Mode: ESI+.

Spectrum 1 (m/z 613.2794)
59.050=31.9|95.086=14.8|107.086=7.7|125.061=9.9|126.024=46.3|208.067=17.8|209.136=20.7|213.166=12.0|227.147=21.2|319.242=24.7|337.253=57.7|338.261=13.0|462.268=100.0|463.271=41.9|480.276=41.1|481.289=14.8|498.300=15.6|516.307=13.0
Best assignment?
[M+NH4]+ of C26H45NO10S2; a weak lead is 3-Sulfocholyltaurine, CC(CCC(=O)NCCS(=O)(=O)O)C1CCC2C3C(O)CC4CC(OS(=O)(=O)O)CCC4(C)C3CC(O)C12C or something close to it. Likely class: Steroids and steroid derivatives. Elutes at 4.7 min.
Candidates for C26H45NO10S2 [M+NH4]+, with the chance of each: 27% 3-Sulfocholyltaurine, CC(CCC(=O)NCCS(=O)(=O)O)C1CCC2C3C(O)CC4CC(OS(=O)(=O)O)CCC4(C)C3CC(O)C12C; 14% CC(CCC(=O)NCCS(=O)(=O)O)C1CCC2C3C(OS(=O)(=O)O)CC4CC(O)CCC4(C)C3CC(O)C12C; 3% CC(CCC(=O)NCCS(=O)(=O)O)C1CCC2C3C(O)CC4CC(O)CCC4(C)C3CC(OS(=O)(=O)O)C12C (in silico); 56% something else

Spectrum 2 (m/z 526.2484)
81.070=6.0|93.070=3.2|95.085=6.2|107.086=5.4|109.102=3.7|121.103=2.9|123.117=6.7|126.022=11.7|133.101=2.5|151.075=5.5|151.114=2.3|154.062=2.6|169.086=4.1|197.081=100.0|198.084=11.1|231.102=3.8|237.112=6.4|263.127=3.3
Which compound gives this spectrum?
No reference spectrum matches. No formula scored well. Fragments with one fitting formula: 123.117 C9H15+, 107.086 C8H11+, 95.085 C7H11+, 81.070 C6H9+. Elutes at 4.7 min.

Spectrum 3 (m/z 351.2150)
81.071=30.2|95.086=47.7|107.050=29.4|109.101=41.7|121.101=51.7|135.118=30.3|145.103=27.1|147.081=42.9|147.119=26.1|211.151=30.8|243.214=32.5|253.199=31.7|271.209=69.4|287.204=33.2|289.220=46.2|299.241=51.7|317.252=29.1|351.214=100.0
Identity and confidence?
Ion formula C20H31O5+; adduct and structure open. A better scan would help confirm this. Some main peaks are unassigned, so the spectrum may be mixed. Elutes at 4.7 min.

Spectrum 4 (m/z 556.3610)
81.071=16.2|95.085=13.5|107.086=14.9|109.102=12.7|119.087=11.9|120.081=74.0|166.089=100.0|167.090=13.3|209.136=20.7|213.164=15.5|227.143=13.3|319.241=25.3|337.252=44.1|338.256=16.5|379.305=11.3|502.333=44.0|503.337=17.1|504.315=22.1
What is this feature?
Likely Phe-CA, CC(CCC(=O)NC(Cc1ccccc1)C(=O)O)C1CCC2C3C(O)CC4CC(O)CCC4(C)C3CC(O)C12C (C33H49NO6, [M+H]+). Likely class: Steroids and steroid derivatives. Elutes at 4.7 min.
Candidates for C33H49NO6 [M+H]+, with the chance of each: 79% Phe-CA, CC(CCC(=O)NC(Cc1ccccc1)C(=O)O)C1CCC2C3C(O)CC4CC(O)CCC4(C)C3CC(O)C12C; 21% something else

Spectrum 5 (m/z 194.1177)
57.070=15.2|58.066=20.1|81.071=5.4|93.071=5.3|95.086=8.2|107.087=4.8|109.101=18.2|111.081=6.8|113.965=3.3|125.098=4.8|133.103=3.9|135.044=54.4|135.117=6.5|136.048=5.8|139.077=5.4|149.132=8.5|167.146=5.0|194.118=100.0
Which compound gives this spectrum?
Likely formula C11H16NO2 ([M]+, ion C11H16NO2+). Elutes at 4.6 min.
Candidates for C11H16NO2 [M]+, with the chance of each: 46% (4-carboxyphenyl)methyl-trimethylazanium, C[N+](C)(C)Cc1ccc(C(=O)O)cc1; 54% something else

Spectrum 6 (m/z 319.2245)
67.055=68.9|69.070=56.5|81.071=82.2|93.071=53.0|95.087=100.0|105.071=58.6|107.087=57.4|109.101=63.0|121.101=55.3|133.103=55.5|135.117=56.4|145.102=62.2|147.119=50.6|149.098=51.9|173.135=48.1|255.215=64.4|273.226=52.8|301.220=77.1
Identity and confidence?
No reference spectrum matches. No formula scored well. Fragments with one fitting formula: 109.101 C8H13+, 107.087 C8H11+, 95.087 C7H11+, 81.071 C6H9+, 67.055 C5H7+. Elutes at 4.7 min.

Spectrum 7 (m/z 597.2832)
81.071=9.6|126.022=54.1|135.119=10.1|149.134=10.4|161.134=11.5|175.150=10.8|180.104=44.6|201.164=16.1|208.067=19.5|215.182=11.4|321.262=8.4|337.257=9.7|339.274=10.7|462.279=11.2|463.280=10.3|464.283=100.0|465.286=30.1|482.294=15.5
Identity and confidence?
Likely Taurochenodeoxycholic acid 3-sulfate, CC(CCC(=O)NCCS(=O)(=O)O)C1CCC2C3C(O)CC4CC(OS(=O)(=O)O)CCC4(C)C3CCC12C or a close isomer (C26H45NO9S2, [M+NH4]+). Likely class: Steroids and steroid derivatives. Elutes at 4.7 min.
Candidates for C26H45NO9S2 [M+NH4]+, with the chance of each: 37% Taurochenodeoxycholic acid 3-sulfate, CC(CCC(=O)NCCS(=O)(=O)O)C1CCC2C3C(O)CC4CC(OS(=O)(=O)O)CCC4(C)C3CCC12C; 12% Taurochenodeoxycholic acid 7-sulfate, CC(CCC(=O)NCCS(=O)(=O)O)C1CCC2C3C(OS(=O)(=O)O)CC4CC(O)CCC4(C)C3CCC12C; 9% taurodeoxycholic acid 3-sulfate, CC(CCC(=O)NCCS(=O)(=O)O)C1CCC2C3CCC4CC(OS(=O)(=O)O)CCC4(C)C3CC(O)C12C; 42% something else

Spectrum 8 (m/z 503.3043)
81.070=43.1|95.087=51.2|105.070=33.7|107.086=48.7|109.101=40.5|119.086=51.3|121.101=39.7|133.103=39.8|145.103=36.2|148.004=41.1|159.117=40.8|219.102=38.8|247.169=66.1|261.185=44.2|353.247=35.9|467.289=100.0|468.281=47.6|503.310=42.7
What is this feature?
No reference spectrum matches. No formula scored well. Fragments with one fitting formula: 159.117 C12H15+, 119.086 C9H11+, 107.086 C8H11+, 95.087 C7H11+, 81.070 C6H9+. Elutes at 4.7 min.

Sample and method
Species: Mus musculus
MS platform: Q-Exactive
Study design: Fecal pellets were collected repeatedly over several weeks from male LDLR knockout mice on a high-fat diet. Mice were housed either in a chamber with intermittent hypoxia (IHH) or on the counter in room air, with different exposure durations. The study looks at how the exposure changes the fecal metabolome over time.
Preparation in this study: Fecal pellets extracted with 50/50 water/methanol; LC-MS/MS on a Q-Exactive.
Genotype: LDLR knockout
Medium: high-fat diet
Dose: 8 weeks
Material: feces
Cage: 2
Time: collection 15
Treatment: intermittent hypoxia (IHH)
Extract: 50/50 water/methanol
Latitude and longitude as deposited: 32.84 N, 117.26 W
Setting: In chamber
Data set: Mouse Fecal Metabolites
Keywords: Mouse, Fecal, Feces
Repository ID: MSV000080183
